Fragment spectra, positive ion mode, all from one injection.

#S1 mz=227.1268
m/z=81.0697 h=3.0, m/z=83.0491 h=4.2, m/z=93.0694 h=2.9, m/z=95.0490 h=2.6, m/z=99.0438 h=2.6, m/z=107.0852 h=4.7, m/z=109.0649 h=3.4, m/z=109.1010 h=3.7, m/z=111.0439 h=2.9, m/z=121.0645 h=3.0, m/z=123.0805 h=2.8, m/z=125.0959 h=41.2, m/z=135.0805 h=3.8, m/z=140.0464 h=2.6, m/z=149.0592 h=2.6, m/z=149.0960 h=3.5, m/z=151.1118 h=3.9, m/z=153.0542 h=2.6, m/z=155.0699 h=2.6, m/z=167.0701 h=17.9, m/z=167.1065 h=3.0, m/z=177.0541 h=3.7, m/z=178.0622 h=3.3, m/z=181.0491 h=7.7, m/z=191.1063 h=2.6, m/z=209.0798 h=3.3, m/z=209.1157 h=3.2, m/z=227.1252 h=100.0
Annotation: Formula candidates: C12H19O4+ 0.84. The first would be C12H18O4 as [M+H]+. Under C12H19O4+: main product ions: 191.1063 C12H15O2+, 167.1065 C10H15O2+, 167.0701 C9H11O3+, 155.0699 C8H11O3+, 153.0542 C8H9O3+, 151.1118 C10H15O+, 149.0960 C10H13O+, 149.0592 C9H9O2+, 135.0805 C9H11O+, 125.0959 C8H13O+, 123.0805 C8H11O+, 121.0645 C8H9O+, 111.0439 C6H7O2+, 109.1010 C8H13+, 109.0649 C7H9O+, 107.0852 C8H11+, 99.0438 C5H7O2+, 95.0490 C6H7O+, 93.0694 C7H9+, 83.0491 C5H7O+, 81.0697 C6H9+. Observed at 1.9 min.

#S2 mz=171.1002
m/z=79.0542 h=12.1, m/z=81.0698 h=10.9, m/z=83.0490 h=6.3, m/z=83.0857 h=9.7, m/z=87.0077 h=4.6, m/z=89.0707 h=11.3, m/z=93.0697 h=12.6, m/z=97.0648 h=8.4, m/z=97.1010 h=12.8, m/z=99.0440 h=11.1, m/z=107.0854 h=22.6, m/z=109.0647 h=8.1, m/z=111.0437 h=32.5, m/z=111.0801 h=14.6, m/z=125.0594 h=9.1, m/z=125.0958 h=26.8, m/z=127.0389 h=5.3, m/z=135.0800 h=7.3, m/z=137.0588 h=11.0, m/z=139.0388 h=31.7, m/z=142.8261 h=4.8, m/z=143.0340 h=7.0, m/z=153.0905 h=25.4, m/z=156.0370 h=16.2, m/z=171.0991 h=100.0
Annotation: Precursor loses H2O to 153.0905, CH2O2 to 125.0958, C2H4O2 to 111.0801, CH2O2 + H2O to 107.0854. Fragments with one fitting formula: 127.0389 C6H7O3+, 125.0958 C8H13O+, 125.0594 C7H9O2+, 111.0801 C7H11O+, 111.0437 C6H7O2+, 109.0647 C7H9O+, 107.0854 C8H11+, 99.0440 C5H7O2+, 97.1010 C7H13+, 97.0648 C6H9O+, 93.0697 C7H9+, 87.0077 C3H3O3+, 83.0857 C6H11+, 83.0490 C5H7O+, 81.0698 C6H9+, 79.0542 C6H7+. Observed at 1.9 min.

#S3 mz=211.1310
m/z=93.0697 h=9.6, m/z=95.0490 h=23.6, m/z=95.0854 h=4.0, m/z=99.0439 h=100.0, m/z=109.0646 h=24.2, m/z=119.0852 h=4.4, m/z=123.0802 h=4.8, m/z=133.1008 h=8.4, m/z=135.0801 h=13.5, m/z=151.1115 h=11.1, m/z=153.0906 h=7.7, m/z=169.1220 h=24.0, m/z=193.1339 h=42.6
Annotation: Ion formula probably C10H20NaO3+. This spectrum alone may not be enough to confirm it. Confidence 0.71. Observed at 1.9 min.
Peaks: 169.1220 C10H17O2+ (loss of H3NaO); 151.1115 C10H15O+ (loss of H5NaO2); 133.1008 C10H13+ (loss of H7NaO3); 123.0802 C8H11O+ (loss of C2H9NaO2); 119.0852 C9H11+ (loss of CH9NaO3); 109.0646 C7H9O+; 99.0439 C5H7O2+; 95.0854 C7H11+; 95.0490 C6H7O+; 93.0697 C7H9+

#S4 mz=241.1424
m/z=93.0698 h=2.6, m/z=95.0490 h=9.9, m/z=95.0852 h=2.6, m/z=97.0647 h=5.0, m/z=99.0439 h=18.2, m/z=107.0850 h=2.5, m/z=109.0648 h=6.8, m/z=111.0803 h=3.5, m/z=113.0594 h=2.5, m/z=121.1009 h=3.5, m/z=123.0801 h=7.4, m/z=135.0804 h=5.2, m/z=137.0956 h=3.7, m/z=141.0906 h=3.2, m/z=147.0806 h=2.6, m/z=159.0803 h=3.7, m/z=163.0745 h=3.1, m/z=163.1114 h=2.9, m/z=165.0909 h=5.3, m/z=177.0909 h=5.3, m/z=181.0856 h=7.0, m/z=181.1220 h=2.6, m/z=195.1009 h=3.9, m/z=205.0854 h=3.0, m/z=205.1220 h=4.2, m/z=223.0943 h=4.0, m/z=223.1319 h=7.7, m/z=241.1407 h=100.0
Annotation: Formula candidates: C13H21O4+ 0.88. The first would be C13H20O4 as [M+H]+. Under C13H21O4+: fragment formulas: 223.1319 C13H19O3+, 205.1220 C13H17O2+, 195.1009 C11H15O3+, 181.1220 C11H17O2+, 181.0856 C10H13O3+, 177.0909 C11H13O2+, 165.0909 C10H13O2+, 163.1114 C11H15O+, 163.0745 C10H11O2+, 159.0803 C11H11O+, 147.0806 C10H11O+, 141.0906 C8H13O2+, 137.0956 C9H13O+, 135.0804 C9H11O+, 123.0801 C8H11O+, 121.1009 C9H13+, 113.0594 C6H9O2+, 111.0803 C7H11O+, 109.0648 C7H9O+, 107.0850 C8H11+, 99.0439 C5H7O2+, 97.0647 C6H9O+, 95.0852 C7H11+, 95.0490 C6H7O+, 93.0698 C7H9+. Precursor loses H2O to 223.1319, 2 H2O to 205.1220, C2H6O to 195.1009, C2H4O2 to 181.1220. Observed at 2.2 min.

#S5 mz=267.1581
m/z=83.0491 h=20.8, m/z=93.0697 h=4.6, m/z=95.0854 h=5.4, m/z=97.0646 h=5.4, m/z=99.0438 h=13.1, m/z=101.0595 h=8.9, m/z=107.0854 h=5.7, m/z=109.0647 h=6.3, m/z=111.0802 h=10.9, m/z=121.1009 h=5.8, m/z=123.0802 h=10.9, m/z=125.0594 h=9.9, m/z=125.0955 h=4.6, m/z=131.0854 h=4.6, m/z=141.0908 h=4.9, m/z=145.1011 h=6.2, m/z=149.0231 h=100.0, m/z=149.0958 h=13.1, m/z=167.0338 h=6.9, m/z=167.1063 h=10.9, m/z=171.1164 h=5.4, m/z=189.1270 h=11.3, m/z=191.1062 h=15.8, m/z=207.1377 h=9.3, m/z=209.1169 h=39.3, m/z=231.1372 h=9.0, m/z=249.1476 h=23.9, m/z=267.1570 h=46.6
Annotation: Ion formula probably C15H23O4+. Confidence 0.80. Observed at 2.3 min.
Peaks: 267.1570 C15H23O4+ (precursor); 249.1476 C15H21O3+ (loss of H2O); 231.1372 C15H19O2+ (loss of 2 H2O); 209.1169 C12H17O3+ (loss of C3H6O); 207.1377 C13H19O2+ (loss of C2H4O2); 191.1062 C12H15O2+ (loss of C3H8O2); 189.1270 C13H17O+ (loss of C2H6O3); 171.1164 C13H15+ (loss of C2H8O4); 167.1063 C10H15O2+; 167.0338 C8H7O4+; 149.0958 C10H13O+; 145.1011 C11H13+; 141.0908 C8H13O2+; 131.0854 C10H11+; 125.0955 C8H13O+; 125.0594 C7H9O2+; 123.0802 C8H11O+; 121.1009 C9H13+; 111.0802 C7H11O+; 109.0647 C7H9O+; 107.0854 C8H11+; 101.0595 C5H9O2+; 99.0438 C5H7O2+; 97.0646 C6H9O+; 95.0854 C7H11+; 93.0697 C7H9+; 83.0491 C5H7O+
Possible structures (probability): Dihydroartemisinin, CC1CCC2C(C)C(O)OC3OC4(C)CCC1C32OO4 as [M+H-H2O]+, p=7%; CC1=COC2OC3(C)CCC4C(C)CCC1C24OO3 as [M+H]+, p=4%; none of these, p=89%

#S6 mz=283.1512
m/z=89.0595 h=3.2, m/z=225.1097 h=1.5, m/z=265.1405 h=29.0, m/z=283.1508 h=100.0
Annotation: Likely formula C13H24O5 ([M+Na]+, ion C13H24NaO5+). Confidence 0.81. Observed at 2.4 min.
Peaks: 283.1508 C13H24NaO5+ (precursor); 265.1405 C13H22NaO4+ (loss of H2O); 225.1097 C10H18NaO4+ (loss of C3H6O); 89.0595 C4H9O2+

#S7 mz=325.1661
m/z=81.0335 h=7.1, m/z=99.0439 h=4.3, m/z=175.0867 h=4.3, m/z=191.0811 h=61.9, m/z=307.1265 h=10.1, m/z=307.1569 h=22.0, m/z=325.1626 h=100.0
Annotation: Formula candidates: C17H26ClN2O2+ 0.11. Fragments with one fitting formula: 99.0439 C5H7O2+, 81.0335 C5H5O+. Observed at 2.4 min.

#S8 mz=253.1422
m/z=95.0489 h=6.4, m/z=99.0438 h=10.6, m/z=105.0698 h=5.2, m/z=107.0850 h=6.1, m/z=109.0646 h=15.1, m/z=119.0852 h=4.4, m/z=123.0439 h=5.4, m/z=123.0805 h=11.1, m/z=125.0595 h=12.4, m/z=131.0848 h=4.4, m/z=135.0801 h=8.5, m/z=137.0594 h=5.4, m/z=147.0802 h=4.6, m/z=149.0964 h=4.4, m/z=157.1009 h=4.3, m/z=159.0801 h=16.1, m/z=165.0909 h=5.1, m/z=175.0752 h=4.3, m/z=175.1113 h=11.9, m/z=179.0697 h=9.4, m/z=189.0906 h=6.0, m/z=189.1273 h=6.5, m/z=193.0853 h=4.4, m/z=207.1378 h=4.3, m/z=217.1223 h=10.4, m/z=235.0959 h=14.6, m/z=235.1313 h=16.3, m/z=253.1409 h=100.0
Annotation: Precursor loses H2O to 235.1313, 2 H2O to 217.1223, CH2O2 + H2O to 189.1273, C6H10O4 to 107.0850. Fragments with one fitting formula: 165.0909 C10H13O2+, 149.0964 C10H13O+, 135.0801 C9H11O+, 131.0848 C10H11+, 125.0595 C7H9O2+, 123.0805 C8H11O+, 123.0439 C7H7O2+, 119.0852 C9H11+, 109.0646 C7H9O+, 107.0850 C8H11+, 105.0698 C8H9+, 99.0438 C5H7O2+, 95.0489 C6H7O+. Observed at 2.4 min.

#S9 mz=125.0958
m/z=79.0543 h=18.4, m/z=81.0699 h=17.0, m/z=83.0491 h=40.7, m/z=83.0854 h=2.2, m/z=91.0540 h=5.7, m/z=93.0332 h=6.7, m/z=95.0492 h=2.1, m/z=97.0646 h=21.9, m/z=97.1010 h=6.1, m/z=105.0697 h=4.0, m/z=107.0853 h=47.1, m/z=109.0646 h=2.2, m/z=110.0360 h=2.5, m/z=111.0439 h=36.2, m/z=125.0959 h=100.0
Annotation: Likely formula C8H12O ([M+H]+, ion C8H13O+). Likely class: Organooxygen compounds. Confidence 0.79. Observed at 2.4 min.
Peaks: 125.0959 C8H13O+ (precursor); 109.0646 C7H9O+ (loss of CH4); 107.0853 C8H11+ (loss of H2O); 97.1010 C7H13+ (loss of CO); 97.0646 C6H9O+ (loss of C2H4); 95.0492 C6H7O+ (loss of C2H6); 91.0540 C7H7+ (loss of CH6O); 83.0854 C6H11+ (loss of C2H2O); 83.0491 C5H7O+ (loss of C3H6); 81.0699 C6H9+ (loss of C2H4O); 79.0543 C6H7+ (loss of C2H6O)
Possible structures for C8H12O [M+H]+ (probability): 2,4-dimethylcyclohex-2-en-1-one, CC1=CC(C)CCC1=O, p=3%; 3,4-dimethylcyclohex-2-en-1-one, CC1=CC(=O)CCC1C, p=3%; 1-(5-methylcyclopenten-1-yl)ethanone, CC(=O)C1=CCCC1C, p=3%; 2,3-Dimethyl-2-cyclohexen-1-one, CC1=C(C)C(=O)CCC1, p=3%; none of these, p=88%

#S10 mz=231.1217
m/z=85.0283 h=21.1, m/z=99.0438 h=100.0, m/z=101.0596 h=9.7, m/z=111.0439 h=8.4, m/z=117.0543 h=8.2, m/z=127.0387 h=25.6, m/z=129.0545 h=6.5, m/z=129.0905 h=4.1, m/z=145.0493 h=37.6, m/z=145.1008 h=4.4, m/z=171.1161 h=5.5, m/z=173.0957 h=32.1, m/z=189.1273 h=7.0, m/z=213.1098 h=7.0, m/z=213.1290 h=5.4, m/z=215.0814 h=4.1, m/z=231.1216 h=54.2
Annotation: Ion formula probably C11H19O5+. This scan alone may not settle the call. Confidence 0.55. Observed at 2.4 min.
Peaks: 231.1216 C11H19O5+ (precursor); 145.0493 C6H9O4+ (loss of C5H10O); 129.0905 C7H13O2+; 129.0545 C6H9O3+; 127.0387 C6H7O3+; 117.0543 C5H9O3+; 111.0439 C6H7O2+; 101.0596 C5H9O2+; 99.0438 C5H7O2+; 85.0283 C4H5O2+
Possible structures for C11H18O5 [M+H]+ (probability): 8-(oxiran-2-ylmethoxy)-8-oxooctanoic acid, O=C(O)CCCCCCC(=O)OCC1CO1, p=11%; none of these, p=89%

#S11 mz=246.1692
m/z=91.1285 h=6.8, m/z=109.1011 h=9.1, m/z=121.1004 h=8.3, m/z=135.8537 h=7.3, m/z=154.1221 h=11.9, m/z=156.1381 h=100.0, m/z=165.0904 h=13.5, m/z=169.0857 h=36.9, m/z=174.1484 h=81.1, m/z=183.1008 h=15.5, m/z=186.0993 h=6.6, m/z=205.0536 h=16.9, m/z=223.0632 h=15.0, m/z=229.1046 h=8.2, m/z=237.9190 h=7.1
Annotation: Ion formula probably C12H24NO4+. Confidence 0.61. Observed at 2.5 min.
Peaks: 183.1008 C10H15O3+ (loss of C2H9NO); 174.1484 C9H20NO2+ (loss of C3H4O2); 169.0857 C9H13O3+ (loss of C3H11NO); 165.0904 C10H13O2+ (loss of C2H11NO2); 156.1381 C9H18NO+ (loss of C3H6O3); 154.1221 C9H16NO+ (loss of C3H8O3); 121.1004 C9H13+; 109.1011 C8H13+

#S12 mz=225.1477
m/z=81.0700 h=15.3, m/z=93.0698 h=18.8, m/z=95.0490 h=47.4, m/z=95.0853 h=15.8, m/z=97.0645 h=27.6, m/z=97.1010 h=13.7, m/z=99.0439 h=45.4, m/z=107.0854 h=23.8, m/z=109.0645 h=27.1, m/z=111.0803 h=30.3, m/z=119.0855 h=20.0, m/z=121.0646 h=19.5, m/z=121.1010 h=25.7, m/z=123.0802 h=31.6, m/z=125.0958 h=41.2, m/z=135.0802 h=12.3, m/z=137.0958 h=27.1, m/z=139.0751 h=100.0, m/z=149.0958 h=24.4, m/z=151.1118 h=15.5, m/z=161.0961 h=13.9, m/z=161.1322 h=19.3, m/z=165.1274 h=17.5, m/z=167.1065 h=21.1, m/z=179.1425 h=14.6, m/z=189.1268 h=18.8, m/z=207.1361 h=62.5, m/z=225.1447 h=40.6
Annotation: Likely formula C13H20O3 ([M+H]+, ion C13H21O3+). Confidence 0.76. Observed at 2.6 min.
Peaks: 189.1268 C13H17O+ (loss of 2 H2O); 179.1425 C12H19O+ (loss of CH2O2); 167.1065 C10H15O2+ (loss of C3H6O); 165.1274 C11H17O+ (loss of C2H4O2); 161.1322 C12H17+ (loss of CH2O2 + H2O); 161.0961 C11H13O+ (loss of C2H8O2); 151.1118 C10H15O+ (loss of C3H6O2); 149.0958 C10H13O+ (loss of C3H8O2); 139.0751 C8H11O2+ (loss of C5H10O); 137.0958 C9H13O+ (loss of C4H8O2); 135.0802 C9H11O+ (loss of C4H10O2); 125.0958 C8H13O+; 123.0802 C8H11O+; 121.1010 C9H13+; 121.0646 C8H9O+; 119.0855 C9H11+; 111.0803 C7H11O+; 109.0645 C7H9O+; 107.0854 C8H11+; 99.0439 C5H7O2+; 97.1010 C7H13+; 97.0645 C6H9O+; 95.0853 C7H11+; 95.0490 C6H7O+; 93.0698 C7H9+; 81.0700 C6H9+

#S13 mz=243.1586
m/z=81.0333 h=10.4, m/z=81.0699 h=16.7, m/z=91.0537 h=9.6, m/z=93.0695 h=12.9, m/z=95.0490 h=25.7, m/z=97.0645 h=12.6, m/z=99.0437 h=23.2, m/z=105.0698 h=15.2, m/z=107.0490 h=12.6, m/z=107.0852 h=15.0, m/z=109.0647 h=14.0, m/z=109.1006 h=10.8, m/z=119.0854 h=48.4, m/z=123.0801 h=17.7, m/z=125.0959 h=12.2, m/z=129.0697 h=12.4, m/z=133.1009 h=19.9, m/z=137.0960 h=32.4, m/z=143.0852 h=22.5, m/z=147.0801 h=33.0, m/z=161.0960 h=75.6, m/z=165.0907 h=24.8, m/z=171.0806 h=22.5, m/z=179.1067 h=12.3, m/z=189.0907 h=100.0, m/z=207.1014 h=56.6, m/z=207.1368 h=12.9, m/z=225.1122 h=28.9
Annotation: Likely formula C13H22O4 ([M+H]+, ion C13H23O4+). Confidence 0.80. Observed at 2.6 min.
Peaks: 207.1368 C13H19O2+ (loss of 2 H2O); 179.1067 C11H15O2+ (loss of C2H8O2); 165.0907 C10H13O2+ (loss of C3H10O2); 161.0960 C11H13O+ (loss of C2H10O3); 147.0801 C10H11O+ (loss of C3H12O3); 143.0852 C11H11+; 137.0960 C9H13O+; 133.1009 C10H13+; 129.0697 C10H9+; 125.0959 C8H13O+; 123.0801 C8H11O+; 119.0854 C9H11+; 109.1006 C8H13+; 109.0647 C7H9O+; 107.0852 C8H11+; 107.0490 C7H7O+; 105.0698 C8H9+; 99.0437 C5H7O2+; 97.0645 C6H9O+; 95.0490 C6H7O+; 93.0695 C7H9+; 91.0537 C7H7+; 81.0699 C6H9+; 81.0333 C5H5O+

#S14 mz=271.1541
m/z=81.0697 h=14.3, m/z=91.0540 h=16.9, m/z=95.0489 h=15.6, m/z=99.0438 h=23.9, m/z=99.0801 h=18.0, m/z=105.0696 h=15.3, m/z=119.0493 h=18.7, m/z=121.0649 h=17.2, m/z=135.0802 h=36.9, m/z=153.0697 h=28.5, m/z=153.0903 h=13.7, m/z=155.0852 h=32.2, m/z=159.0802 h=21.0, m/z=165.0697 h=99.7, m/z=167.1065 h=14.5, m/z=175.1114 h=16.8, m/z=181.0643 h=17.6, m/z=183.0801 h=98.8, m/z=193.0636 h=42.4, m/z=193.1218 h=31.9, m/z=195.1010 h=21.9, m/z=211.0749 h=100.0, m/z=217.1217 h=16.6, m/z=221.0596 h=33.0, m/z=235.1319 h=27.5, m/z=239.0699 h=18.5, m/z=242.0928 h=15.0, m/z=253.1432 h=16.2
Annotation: Ion formula probably C14H23O5+. This scan alone may not settle the call. Confidence 0.85. Observed at 2.6 min.
Peaks: 253.1432 C14H21O4+ (loss of H2O); 235.1319 C14H19O3+ (loss of 2 H2O); 217.1217 C14H17O2+ (loss of 3 H2O); 195.1010 C11H15O3+ (loss of C3H8O2); 193.1218 C12H17O2+ (loss of C2H6O3); 183.0801 C13H11O+ (loss of CH12O4); 175.1114 C12H15O+ (loss of C2H8O4); 167.1065 C10H15O2+; 159.0802 C11H11O+; 155.0852 C12H11+; 153.0903 C9H13O2+; 153.0697 C12H9+; 135.0802 C9H11O+; 121.0649 C8H9O+; 119.0493 C8H7O+; 105.0696 C8H9+; 99.0801 C6H11O+; 99.0438 C5H7O2+; 95.0489 C6H7O+; 91.0540 C7H7+; 81.0697 C6H9+

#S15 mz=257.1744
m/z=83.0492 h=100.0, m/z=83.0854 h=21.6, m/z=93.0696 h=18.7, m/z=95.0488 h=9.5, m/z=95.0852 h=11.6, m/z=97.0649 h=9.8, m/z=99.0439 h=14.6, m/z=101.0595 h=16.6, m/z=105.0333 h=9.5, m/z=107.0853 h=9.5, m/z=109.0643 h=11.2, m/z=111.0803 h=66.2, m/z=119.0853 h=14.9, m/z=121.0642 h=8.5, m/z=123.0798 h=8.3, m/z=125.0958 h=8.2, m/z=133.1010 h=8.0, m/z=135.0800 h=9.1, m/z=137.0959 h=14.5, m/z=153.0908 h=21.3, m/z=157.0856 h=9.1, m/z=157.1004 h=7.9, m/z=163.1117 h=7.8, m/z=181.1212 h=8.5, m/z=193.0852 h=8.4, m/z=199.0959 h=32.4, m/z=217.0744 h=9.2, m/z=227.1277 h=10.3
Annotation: Ion formula probably C14H25O4+. Confidence 0.81. Observed at 2.7 min.
Peaks: 227.1277 C12H19O4+ (loss of C2H6); 199.0959 C10H15O4+ (loss of C4H10); 181.1212 C11H17O2+ (loss of C3H8O2); 163.1117 C11H15O+ (loss of C3H10O3); 157.1004 C12H13+; 157.0856 C8H13O3+; 153.0908 C9H13O2+; 137.0959 C9H13O+; 135.0800 C9H11O+; 133.1010 C10H13+; 125.0958 C8H13O+; 123.0798 C8H11O+; 121.0642 C8H9O+; 119.0853 C9H11+; 111.0803 C7H11O+; 109.0643 C7H9O+; 107.0853 C8H11+; 105.0333 C7H5O+; 101.0595 C5H9O2+; 99.0439 C5H7O2+; 97.0649 C6H9O+; 95.0852 C7H11+; 95.0488 C6H7O+; 93.0696 C7H9+; 83.0854 C6H11+; 83.0492 C5H7O+

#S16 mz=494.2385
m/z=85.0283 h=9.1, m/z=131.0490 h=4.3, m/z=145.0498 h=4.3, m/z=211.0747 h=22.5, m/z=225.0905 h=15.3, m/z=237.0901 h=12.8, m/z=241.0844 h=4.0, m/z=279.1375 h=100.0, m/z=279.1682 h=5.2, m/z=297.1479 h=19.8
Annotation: Likely formula C25H32O9 ([M+NH4]+, ion C25H36NO9+). Much of the strong signal is not assigned to this ion. Observed at 2.8 min.

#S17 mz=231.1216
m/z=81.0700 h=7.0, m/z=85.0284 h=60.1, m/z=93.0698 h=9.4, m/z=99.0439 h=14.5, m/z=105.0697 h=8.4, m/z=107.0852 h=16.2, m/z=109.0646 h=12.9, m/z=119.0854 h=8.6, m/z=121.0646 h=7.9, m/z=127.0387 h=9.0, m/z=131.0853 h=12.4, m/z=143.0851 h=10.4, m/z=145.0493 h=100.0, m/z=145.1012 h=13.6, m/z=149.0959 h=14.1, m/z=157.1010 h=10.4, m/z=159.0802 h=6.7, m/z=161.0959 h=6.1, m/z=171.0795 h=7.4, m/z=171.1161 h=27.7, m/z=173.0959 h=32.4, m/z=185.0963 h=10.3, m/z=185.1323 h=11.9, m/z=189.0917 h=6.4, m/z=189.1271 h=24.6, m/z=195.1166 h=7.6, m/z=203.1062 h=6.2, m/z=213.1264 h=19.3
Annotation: Ion formula probably C11H19O5+. This scan alone may not settle the call. Confidence 0.52. Observed at 2.8 min.
Peaks: 159.0802 C11H11O+ (loss of H8O4); 149.0959 C10H13O+ (loss of CH6O4); 145.0493 C6H9O4+ (loss of C5H10O); 131.0853 C10H11+; 127.0387 C6H7O3+; 121.0646 C8H9O+; 119.0854 C9H11+; 109.0646 C7H9O+; 107.0852 C8H11+; 105.0697 C8H9+; 99.0439 C5H7O2+; 93.0698 C7H9+; 85.0284 C4H5O2+; 81.0700 C6H9+
Possible structures for C11H18O5 [M+H]+ (probability): 8-(oxiran-2-ylmethoxy)-8-oxooctanoic acid, O=C(O)CCCCCCC(=O)OCC1CO1, p=11%; none of these, p=89%

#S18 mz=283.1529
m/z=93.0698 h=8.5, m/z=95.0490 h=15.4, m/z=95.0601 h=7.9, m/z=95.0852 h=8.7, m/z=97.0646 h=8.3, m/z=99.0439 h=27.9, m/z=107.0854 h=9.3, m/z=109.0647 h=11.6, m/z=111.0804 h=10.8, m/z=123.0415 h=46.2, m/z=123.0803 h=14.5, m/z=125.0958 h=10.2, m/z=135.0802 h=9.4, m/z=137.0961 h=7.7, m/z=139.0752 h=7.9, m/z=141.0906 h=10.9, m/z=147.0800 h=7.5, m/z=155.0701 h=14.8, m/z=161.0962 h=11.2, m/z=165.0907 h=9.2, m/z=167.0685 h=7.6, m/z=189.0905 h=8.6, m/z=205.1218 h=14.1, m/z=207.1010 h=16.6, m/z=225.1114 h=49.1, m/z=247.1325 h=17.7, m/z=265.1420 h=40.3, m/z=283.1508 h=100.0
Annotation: Precursor loses H2O to 265.1420, 2 H2O to 247.1325, C6H10O4 to 137.0961. Fragments with one fitting formula: 155.0701 C8H11O3+, 141.0906 C8H13O2+, 139.0752 C8H11O2+, 137.0961 C9H13O+, 135.0802 C9H11O+, 125.0958 C8H13O+, 123.0803 C8H11O+, 111.0804 C7H11O+, 109.0647 C7H9O+, 107.0854 C8H11+, 99.0439 C5H7O2+, 97.0646 C6H9O+, 95.0852 C7H11+, 95.0601 C5H7N2+, 95.0490 C6H7O+, 93.0698 C7H9+. Observed at 2.8 min.

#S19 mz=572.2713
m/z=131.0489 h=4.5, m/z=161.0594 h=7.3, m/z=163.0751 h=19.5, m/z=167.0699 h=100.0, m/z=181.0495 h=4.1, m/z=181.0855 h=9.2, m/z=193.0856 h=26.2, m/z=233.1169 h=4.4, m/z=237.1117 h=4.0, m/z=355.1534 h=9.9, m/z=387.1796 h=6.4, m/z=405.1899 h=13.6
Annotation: Tentatively Ssioriside, COc1cc(CC(CO)C(COC2OCC(O)C(O)C2O)Cc2cc(OC)c(O)c(OC)c2)cc(OC)c1O or a related isomer (C27H38O12, [M+NH4]+). Likely class: Lignan glycosides. Confidence 0.69. Observed at 3.0 min.
Peaks: 405.1899 C22H29O7+; 237.1117 C13H17O4+; 233.1169 C14H17O3+; 193.0856 C11H13O3+; 181.0855 C10H13O3+; 181.0495 C9H9O4+; 167.0699 C9H11O3+; 163.0751 C10H11O2+; 161.0594 C10H9O2+; 131.0489 C9H7O+
Possible structures for C27H38O12 [M+NH4]+ (probability): Ssioriside, COc1cc(CC(CO)C(COC2OCC(O)C(O)C2O)Cc2cc(OC)c(O)c(OC)c2)cc(OC)c1O, p=69%; none of these, p=31%

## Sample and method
Organism listed for the study: Homo sapiens
Acquired on: Q Exactive
Study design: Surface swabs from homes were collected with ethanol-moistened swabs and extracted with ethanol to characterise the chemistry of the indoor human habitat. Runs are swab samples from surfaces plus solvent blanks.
Material: surface swab
Setting: house
Extract: ethanol
Project: Homechem LCMS data
Keywords: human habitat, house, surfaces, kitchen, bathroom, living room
